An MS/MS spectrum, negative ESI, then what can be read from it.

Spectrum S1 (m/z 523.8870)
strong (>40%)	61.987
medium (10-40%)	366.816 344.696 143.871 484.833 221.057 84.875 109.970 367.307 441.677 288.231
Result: Likely inorganic or metal-containing ion. Elutes at 481 s. Collision energy 30.

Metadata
Mass spectrometer: Thermo Q Exactive HF-X Orbitrap
Run details: run type: pooled QC; method: reversed phase C30, polarity switching; sample source: Plasma VLDL Fraction; sec fraction: QC Pool; material: Blood (plasma); chromatography: Reversed phase; Thermo Accucore C30 (150 x 2.1 mm, 2.6 µm)
Project: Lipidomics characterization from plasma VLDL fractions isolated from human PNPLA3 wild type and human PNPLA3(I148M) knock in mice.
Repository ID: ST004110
